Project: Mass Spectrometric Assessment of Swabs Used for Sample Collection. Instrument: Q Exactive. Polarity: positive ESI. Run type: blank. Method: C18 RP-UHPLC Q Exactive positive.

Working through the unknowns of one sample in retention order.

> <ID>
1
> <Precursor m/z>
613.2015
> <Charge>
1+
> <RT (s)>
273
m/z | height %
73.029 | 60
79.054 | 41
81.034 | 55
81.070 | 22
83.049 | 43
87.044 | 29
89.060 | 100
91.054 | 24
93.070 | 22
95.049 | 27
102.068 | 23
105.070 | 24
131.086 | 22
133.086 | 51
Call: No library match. Formula: undetermined. By mass alone: 131.086 C10H11+, 105.070 C8H9+, 95.049 C6H7O+, 93.070 C7H9+, 91.054 C7H7+, 89.060 C4H9O2+, 87.044 C4H7O2+, 83.049 C5H7O+, 81.070 C6H9+, 81.034 C5H5O+, 79.054 C6H7+, 73.029 C3H5O2+. Possible markers: 91.054 (benzyl or tropylium), 89.060 (polyethylene glycol unit).

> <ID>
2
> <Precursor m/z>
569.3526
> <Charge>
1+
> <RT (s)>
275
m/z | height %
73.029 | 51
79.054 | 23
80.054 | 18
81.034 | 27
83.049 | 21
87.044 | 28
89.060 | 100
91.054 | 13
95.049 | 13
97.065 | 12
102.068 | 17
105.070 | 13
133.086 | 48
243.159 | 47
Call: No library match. Formula candidates: C27H53O12+, score 0.73. The first would be C27H52O12 as [M+H]+. Assuming C27H53O12+: fragments: 243.159 C13H23O4+, 105.070 C8H9+, 97.065 C6H9O+, 95.049 C6H7O+, 91.054 C7H7+, 89.060 C4H9O2+, 87.044 C4H7O2+, 83.049 C5H7O+, 81.034 C5H5O+, 79.054 C6H7+, 73.029 C3H5O2+.

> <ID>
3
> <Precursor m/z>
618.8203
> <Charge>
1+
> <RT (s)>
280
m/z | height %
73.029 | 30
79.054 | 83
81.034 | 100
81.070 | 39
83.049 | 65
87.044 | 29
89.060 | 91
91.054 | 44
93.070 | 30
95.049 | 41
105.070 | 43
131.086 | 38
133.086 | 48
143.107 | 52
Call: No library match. Formula: undetermined. By mass alone: 143.107 C8H15O2+, 131.086 C10H11+, 105.070 C8H9+, 95.049 C6H7O+, 93.070 C7H9+, 91.054 C7H7+, 89.060 C4H9O2+, 87.044 C4H7O2+, 83.049 C5H7O+, 81.070 C6H9+, 81.034 C5H5O+, 79.054 C6H7+, 73.029 C3H5O2+. Possible markers: 91.054 (benzyl or tropylium), 89.060 (polyethylene glycol unit).

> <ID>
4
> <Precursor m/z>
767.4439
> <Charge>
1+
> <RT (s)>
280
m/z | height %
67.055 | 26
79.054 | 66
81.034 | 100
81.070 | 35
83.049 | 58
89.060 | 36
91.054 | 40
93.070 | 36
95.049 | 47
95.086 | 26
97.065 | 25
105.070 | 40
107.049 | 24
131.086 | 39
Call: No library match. Formula: undetermined. By mass alone: 131.086 C10H11+, 107.049 C7H7O+, 105.070 C8H9+, 97.065 C6H9O+, 95.086 C7H11+, 95.049 C6H7O+, 93.070 C7H9+, 91.054 C7H7+, 89.060 C4H9O2+, 83.049 C5H7O+, 81.070 C6H9+, 81.034 C5H5O+, 79.054 C6H7+, 67.055 C5H7+. Possible markers: 91.054 (benzyl or tropylium), 89.060 (polyethylene glycol unit).

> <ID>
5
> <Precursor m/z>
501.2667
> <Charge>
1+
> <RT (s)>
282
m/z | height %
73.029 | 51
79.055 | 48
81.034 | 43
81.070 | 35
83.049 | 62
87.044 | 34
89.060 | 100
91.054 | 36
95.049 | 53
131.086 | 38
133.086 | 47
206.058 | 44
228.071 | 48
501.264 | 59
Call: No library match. Formula candidates: C23H42NaO10+, score 0.25. By mass alone: 131.086 C10H11+, 95.049 C6H7O+, 91.054 C7H7+, 89.060 C4H9O2+, 87.044 C4H7O2+, 83.049 C5H7O+, 81.070 C6H9+, 81.034 C5H5O+, 79.055 C6H7+, 73.029 C3H5O2+. Possible markers: 91.054 (benzyl or tropylium), 89.060 (polyethylene glycol unit).

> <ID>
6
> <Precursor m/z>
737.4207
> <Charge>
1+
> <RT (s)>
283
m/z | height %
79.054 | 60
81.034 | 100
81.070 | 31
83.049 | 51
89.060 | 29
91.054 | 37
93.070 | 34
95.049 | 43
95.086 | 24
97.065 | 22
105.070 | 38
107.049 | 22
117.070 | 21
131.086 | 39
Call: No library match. Formula: undetermined. By mass alone: 131.086 C10H11+, 117.070 C9H9+, 107.049 C7H7O+, 105.070 C8H9+, 97.065 C6H9O+, 95.086 C7H11+, 95.049 C6H7O+, 93.070 C7H9+, 91.054 C7H7+, 89.060 C4H9O2+, 83.049 C5H7O+, 81.070 C6H9+, 81.034 C5H5O+, 79.054 C6H7+. Possible markers: 91.054 (benzyl or tropylium), 89.060 (polyethylene glycol unit).

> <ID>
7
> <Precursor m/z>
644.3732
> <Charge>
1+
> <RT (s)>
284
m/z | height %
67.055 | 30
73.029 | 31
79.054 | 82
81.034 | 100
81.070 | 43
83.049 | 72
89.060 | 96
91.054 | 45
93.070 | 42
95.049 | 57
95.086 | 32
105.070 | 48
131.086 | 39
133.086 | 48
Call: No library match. Formula: undetermined. By mass alone: 131.086 C10H11+, 105.070 C8H9+, 95.086 C7H11+, 95.049 C6H7O+, 93.070 C7H9+, 91.054 C7H7+, 89.060 C4H9O2+, 83.049 C5H7O+, 81.070 C6H9+, 81.034 C5H5O+, 79.054 C6H7+, 73.029 C3H5O2+, 67.055 C5H7+. Possible markers: 91.054 (benzyl or tropylium), 89.060 (polyethylene glycol unit).

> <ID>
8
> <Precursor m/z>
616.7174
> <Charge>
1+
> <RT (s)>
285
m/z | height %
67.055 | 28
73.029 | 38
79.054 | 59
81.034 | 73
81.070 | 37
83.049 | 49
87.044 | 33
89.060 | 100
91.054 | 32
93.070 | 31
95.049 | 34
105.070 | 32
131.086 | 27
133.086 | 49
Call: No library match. Formula: undetermined. By mass alone: 131.086 C10H11+, 105.070 C8H9+, 95.049 C6H7O+, 93.070 C7H9+, 91.054 C7H7+, 89.060 C4H9O2+, 87.044 C4H7O2+, 83.049 C5H7O+, 81.070 C6H9+, 81.034 C5H5O+, 79.054 C6H7+, 73.029 C3H5O2+, 67.055 C5H7+. Possible markers: 91.054 (benzyl or tropylium), 89.060 (polyethylene glycol unit).

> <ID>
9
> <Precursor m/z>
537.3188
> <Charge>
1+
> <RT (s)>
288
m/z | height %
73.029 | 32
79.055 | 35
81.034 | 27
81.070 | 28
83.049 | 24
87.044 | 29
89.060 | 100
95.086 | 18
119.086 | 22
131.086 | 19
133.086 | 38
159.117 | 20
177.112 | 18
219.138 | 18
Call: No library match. Formula candidates: C26H50O9P+, score 0.70. The first would be C26H49O9P as [M+H]+. Assuming C26H50O9P+: main product ions: 219.138 C14H19O2+, 159.117 C12H15+, 131.086 C10H11+, 119.086 C9H11+, 95.086 C7H11+, 89.060 C4H9O2+, 87.044 C4H7O2+, 83.049 C5H7O+, 81.070 C6H9+, 81.034 C5H5O+, 79.055 C6H7+, 73.029 C3H5O2+.

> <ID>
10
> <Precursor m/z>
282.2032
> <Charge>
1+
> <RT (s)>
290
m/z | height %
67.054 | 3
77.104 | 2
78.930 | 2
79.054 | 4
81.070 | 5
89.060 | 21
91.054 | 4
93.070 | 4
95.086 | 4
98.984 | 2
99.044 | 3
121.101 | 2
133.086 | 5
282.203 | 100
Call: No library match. Formula: undetermined. By mass alone: 89.060 C4H9O2+, 81.070 C6H9+, 79.054 C6H7+, 67.054 C5H7+. Possible markers: 89.060 (polyethylene glycol unit).

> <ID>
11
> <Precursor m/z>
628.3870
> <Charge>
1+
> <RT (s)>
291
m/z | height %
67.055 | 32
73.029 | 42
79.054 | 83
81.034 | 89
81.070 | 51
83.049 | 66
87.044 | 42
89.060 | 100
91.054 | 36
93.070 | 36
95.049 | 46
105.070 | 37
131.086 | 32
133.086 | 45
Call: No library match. Formula: undetermined. By mass alone: 131.086 C10H11+, 105.070 C8H9+, 95.049 C6H7O+, 93.070 C7H9+, 91.054 C7H7+, 89.060 C4H9O2+, 87.044 C4H7O2+, 83.049 C5H7O+, 81.070 C6H9+, 81.034 C5H5O+, 79.054 C6H7+, 73.029 C3H5O2+, 67.055 C5H7+. Possible markers: 91.054 (benzyl or tropylium), 89.060 (polyethylene glycol unit).

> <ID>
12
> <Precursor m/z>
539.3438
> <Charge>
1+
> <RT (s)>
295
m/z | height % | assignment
55.055 | 4 | C4H7+
73.029 | 7 | C3H5O2+
79.054 | 6 | C6H7+
81.034 | 3 | 
81.070 | 7 | C6H9+
83.049 | 4 | C5H7O+
87.044 | 6 | C4H7O2+
89.060 | 30 | C4H9O2+
91.054 | 3 | 
99.044 | 9 | C5H7O2+
133.086 | 14 | 
157.101 | 3 | 
169.123 | 100 | C10H17O2+
170.126 | 4 | 
Call: Ion formula probably C26H51O11+. Another ion of the same compound would help confirm this. (p = 0.76)

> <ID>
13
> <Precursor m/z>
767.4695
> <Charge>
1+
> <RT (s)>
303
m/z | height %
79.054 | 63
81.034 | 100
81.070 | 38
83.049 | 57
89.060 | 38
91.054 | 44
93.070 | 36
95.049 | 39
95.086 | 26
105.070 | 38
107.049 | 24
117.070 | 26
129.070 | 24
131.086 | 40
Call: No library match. Formula: undetermined. By mass alone: 131.086 C10H11+, 129.070 C10H9+, 117.070 C9H9+, 107.049 C7H7O+, 105.070 C8H9+, 95.086 C7H11+, 95.049 C6H7O+, 93.070 C7H9+, 91.054 C7H7+, 89.060 C4H9O2+, 83.049 C5H7O+, 81.070 C6H9+, 81.034 C5H5O+, 79.054 C6H7+. Possible markers: 91.054 (benzyl or tropylium), 89.060 (polyethylene glycol unit).

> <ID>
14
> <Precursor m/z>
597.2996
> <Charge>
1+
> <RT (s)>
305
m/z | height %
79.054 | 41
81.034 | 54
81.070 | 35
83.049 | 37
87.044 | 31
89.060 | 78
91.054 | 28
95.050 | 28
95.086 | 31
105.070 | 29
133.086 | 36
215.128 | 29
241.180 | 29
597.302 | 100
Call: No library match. Formula: undetermined. By mass alone: 105.070 C8H9+, 95.086 C7H11+, 95.050 C6H7O+, 91.054 C7H7+, 89.060 C4H9O2+, 87.044 C4H7O2+, 83.049 C5H7O+, 81.070 C6H9+, 81.034 C5H5O+, 79.054 C6H7+. Possible markers: 91.054 (benzyl or tropylium), 89.060 (polyethylene glycol unit).

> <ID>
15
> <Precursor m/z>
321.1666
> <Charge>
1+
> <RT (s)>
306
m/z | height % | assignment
57.070 | 3 | C4H9+
67.055 | 3 | C5H7+
93.070 | 3 | C7H9+
95.086 | 9 | C7H11+
105.070 | 3 | C8H9+
119.085 | 7 | C9H11+
121.101 | 6 | C9H13+
135.117 | 7 | C10H15+
161.132 | 8 | C12H17+
171.138 | 72 | C10H19O2+
179.142 | 3 | 
201.126 | 9 | 
261.146 | 63 | C14H22NaO3+
321.167 | 100 | C16H26NaO5+ precursor
Call: Likely formula C16H26O5 ([M+Na]+, ion C16H26NaO5+). (p = 0.89)

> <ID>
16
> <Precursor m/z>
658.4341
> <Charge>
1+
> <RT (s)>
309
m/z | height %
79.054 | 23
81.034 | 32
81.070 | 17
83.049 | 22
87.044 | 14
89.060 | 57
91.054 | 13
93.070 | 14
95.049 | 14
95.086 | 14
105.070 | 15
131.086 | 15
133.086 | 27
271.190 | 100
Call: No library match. Formula candidates: C35H64NO8S+, score 0.14. By mass alone: 131.086 C10H11+, 105.070 C8H9+, 95.086 C7H11+, 95.049 C6H7O+, 93.070 C7H9+, 91.054 C7H7+, 89.060 C4H9O2+, 87.044 C4H7O2+, 83.049 C5H7O+, 81.070 C6H9+, 81.034 C5H5O+, 79.054 C6H7+. Possible markers: 89.060 (polyethylene glycol unit).

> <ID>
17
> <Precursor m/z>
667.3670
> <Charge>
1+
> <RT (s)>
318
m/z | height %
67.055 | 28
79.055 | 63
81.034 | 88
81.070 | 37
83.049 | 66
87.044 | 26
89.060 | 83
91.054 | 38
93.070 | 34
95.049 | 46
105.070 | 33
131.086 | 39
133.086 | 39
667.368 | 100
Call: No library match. Formula candidates: C35H55O12+, score 0.20. By mass alone: 131.086 C10H11+, 105.070 C8H9+, 95.049 C6H7O+, 93.070 C7H9+, 91.054 C7H7+, 89.060 C4H9O2+, 87.044 C4H7O2+, 83.049 C5H7O+, 81.070 C6H9+, 81.034 C5H5O+, 79.055 C6H7+, 67.055 C5H7+. Possible markers: 91.054 (benzyl or tropylium), 89.060 (polyethylene glycol unit).

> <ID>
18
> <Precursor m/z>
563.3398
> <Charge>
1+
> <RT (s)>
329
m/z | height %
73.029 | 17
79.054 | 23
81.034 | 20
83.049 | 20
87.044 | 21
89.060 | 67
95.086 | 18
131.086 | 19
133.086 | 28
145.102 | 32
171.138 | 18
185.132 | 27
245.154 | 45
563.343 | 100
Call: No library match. Formula: undetermined. By mass alone: 171.138 C10H19O2+, 145.102 C11H13+, 131.086 C10H11+, 95.086 C7H11+, 89.060 C4H9O2+, 87.044 C4H7O2+, 83.049 C5H7O+, 81.034 C5H5O+, 79.054 C6H7+, 73.029 C3H5O2+. Possible markers: 89.060 (polyethylene glycol unit).

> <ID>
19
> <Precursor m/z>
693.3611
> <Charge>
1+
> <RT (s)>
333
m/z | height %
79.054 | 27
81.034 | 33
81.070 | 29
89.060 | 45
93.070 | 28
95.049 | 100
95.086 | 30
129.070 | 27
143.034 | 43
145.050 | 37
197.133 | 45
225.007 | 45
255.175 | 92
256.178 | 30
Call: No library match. Formula: undetermined. By mass alone: 145.050 C6H9O4+, 143.034 C6H7O4+, 129.070 C10H9+, 95.086 C7H11+, 95.049 C6H7O+, 93.070 C7H9+, 89.060 C4H9O2+, 81.070 C6H9+, 81.034 C5H5O+, 79.054 C6H7+. Possible markers: 89.060 (polyethylene glycol unit).

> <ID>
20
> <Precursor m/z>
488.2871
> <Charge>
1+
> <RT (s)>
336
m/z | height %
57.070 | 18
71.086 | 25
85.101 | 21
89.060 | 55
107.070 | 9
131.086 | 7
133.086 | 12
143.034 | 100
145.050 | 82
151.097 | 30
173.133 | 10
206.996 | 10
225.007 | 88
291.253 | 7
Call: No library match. Formula: undetermined. By mass alone: 173.133 C13H17+, 151.097 C6H15O4+, 145.050 C6H9O4+, 143.034 C6H7O4+, 131.086 C10H11+, 107.070 C4H11O3+, 89.060 C4H9O2+, 85.101 C6H13+, 71.086 C5H11+, 57.070 C4H9+. Possible markers: 89.060 (polyethylene glycol unit).

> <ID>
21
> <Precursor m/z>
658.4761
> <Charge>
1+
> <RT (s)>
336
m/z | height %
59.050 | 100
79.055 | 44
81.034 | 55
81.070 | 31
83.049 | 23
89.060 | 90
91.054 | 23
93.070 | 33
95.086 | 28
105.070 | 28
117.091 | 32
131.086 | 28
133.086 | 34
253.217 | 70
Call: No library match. Formula: undetermined. By mass alone: 131.086 C10H11+, 117.091 C6H13O2+, 105.070 C8H9+, 95.086 C7H11+, 93.070 C7H9+, 91.054 C7H7+, 89.060 C4H9O2+, 83.049 C5H7O+, 81.070 C6H9+, 81.034 C5H5O+, 79.055 C6H7+, 59.050 C3H7O+. Possible markers: 91.054 (benzyl or tropylium), 89.060 (polyethylene glycol unit).

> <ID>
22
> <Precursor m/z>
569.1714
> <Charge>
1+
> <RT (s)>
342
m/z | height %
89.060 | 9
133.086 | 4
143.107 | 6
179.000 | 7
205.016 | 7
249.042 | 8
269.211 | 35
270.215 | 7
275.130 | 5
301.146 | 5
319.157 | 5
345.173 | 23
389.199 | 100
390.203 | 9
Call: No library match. Formula: undetermined. By mass alone: 143.107 C8H15O2+, 89.060 C4H9O2+.

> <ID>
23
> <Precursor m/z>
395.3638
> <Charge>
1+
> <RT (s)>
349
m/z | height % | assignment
81.070 | 7 | C6H9+
89.060 | 3 | 
105.070 | 3 | C8H9+
107.086 | 3 | C8H11+
121.101 | 3 | C9H13+
171.138 | 6 | C10H19O2+
180.175 | 3 | C12H22N+
197.202 | 64 | C12H25N2+
198.204 | 3 | 
335.185 | 5 | 
373.136 | 10 | 
377.353 | 38 | C24H45N2O+
391.147 | 13 | 
395.364 | 100 | C24H47N2O2+ precursor
Call: Ion formula probably C24H47N2O2+. (p = 0.83)

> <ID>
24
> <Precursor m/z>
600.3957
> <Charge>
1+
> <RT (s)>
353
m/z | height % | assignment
57.070 | 20 | C4H9+
71.086 | 19 | C5H11+
73.029 | 7 | C3H5O2+
73.065 | 8 | C4H9O+
85.101 | 20 | C6H13+
87.044 | 35 | C4H7O2+
89.060 | 100 | C4H9O2+
91.054 | 8 | C7H7+
95.086 | 8 | C7H11+
131.086 | 9 | C10H11+
133.086 | 39 | 
171.138 | 43 | C10H19O2+
177.112 | 9 | 
241.196 | 7 | C18H25+
Call: Likely formula C28H54O12 ([M+NH4]+, ion C28H58NO12+). (p = 0.88).
Structure candidates for C28H54O12 [M+NH4]+, most likely first: CCCCCCCC(=O)OCCOCCOCCOCCOCCOCCOCCOCCOCCOC(C)=O: 0.10; CCCCCCCC(=O)OCCOCCOCCOCCOCCOCCOCCOCCOCCC(=O)OC: 0.09; CCCCC(CC)C(=O)OCCOCCOCCOCCOCCOCCOCCOCCOCCOC(C)=O: 0.05; none of these: 0.76

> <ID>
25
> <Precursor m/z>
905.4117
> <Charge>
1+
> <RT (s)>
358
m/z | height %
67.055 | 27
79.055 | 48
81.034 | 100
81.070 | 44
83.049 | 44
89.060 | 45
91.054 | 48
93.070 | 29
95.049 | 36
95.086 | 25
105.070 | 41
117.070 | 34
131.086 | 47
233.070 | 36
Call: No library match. Formula: undetermined. By mass alone: 131.086 C10H11+, 117.070 C9H9+, 105.070 C8H9+, 95.086 C7H11+, 95.049 C6H7O+, 93.070 C7H9+, 91.054 C7H7+, 89.060 C4H9O2+, 83.049 C5H7O+, 81.070 C6H9+, 81.034 C5H5O+, 79.055 C6H7+, 67.055 C5H7+. Possible markers: 91.054 (benzyl or tropylium), 89.060 (polyethylene glycol unit).

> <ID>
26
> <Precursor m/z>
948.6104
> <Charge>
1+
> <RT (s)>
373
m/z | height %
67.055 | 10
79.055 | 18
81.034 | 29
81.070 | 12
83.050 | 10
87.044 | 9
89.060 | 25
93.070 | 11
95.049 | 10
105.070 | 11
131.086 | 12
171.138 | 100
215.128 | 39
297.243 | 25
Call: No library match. Formula: undetermined. By mass alone: 171.138 C10H19O2+, 131.086 C10H11+, 105.070 C8H9+, 95.049 C6H7O+, 93.070 C7H9+, 89.060 C4H9O2+, 87.044 C4H7O2+, 83.050 C5H7O+, 81.070 C6H9+, 81.034 C5H5O+, 79.055 C6H7+, 67.055 C5H7+. Possible markers: 89.060 (polyethylene glycol unit).

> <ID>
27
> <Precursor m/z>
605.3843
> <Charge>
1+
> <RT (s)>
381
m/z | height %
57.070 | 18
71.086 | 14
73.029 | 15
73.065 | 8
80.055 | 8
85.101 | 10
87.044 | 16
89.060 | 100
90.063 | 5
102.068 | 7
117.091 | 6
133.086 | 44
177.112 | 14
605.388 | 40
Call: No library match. Formula: undetermined. By mass alone: 117.091 C6H13O2+, 89.060 C4H9O2+, 87.044 C4H7O2+, 85.101 C6H13+, 73.065 C4H9O+, 73.029 C3H5O2+, 71.086 C5H11+, 57.070 C4H9+. Possible markers: 89.060 (polyethylene glycol unit).

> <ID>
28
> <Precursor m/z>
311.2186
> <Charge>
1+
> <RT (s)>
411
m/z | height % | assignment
55.055 | 9 | C4H7+
57.070 | 13 | C4H9+
67.055 | 4 | C5H7+
69.070 | 13 | C5H9+
71.086 | 5 | C5H11+
81.070 | 9 | C6H9+
83.086 | 5 | C6H11+
89.060 | 4 | 
95.086 | 9 | C7H11+
97.102 | 5 | C7H13+
109.101 | 4 | C8H13+
124.938 | 4 | 
288.177 | 3 | 
311.221 | 100 | C16H32NaO4+ precursor
Call: Ion formula probably C16H32NaO4+. (p = 0.77)

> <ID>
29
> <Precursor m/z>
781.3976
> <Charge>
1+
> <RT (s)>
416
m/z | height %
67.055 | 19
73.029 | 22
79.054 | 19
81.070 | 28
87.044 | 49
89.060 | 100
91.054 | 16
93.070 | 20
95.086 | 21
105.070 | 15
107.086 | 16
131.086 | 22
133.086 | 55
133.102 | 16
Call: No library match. Formula: undetermined. By mass alone: 131.086 C10H11+, 107.086 C8H11+, 105.070 C8H9+, 95.086 C7H11+, 93.070 C7H9+, 91.054 C7H7+, 89.060 C4H9O2+, 87.044 C4H7O2+, 81.070 C6H9+, 79.054 C6H7+, 73.029 C3H5O2+, 67.055 C5H7+. Possible markers: 91.054 (benzyl or tropylium), 89.060 (polyethylene glycol unit).
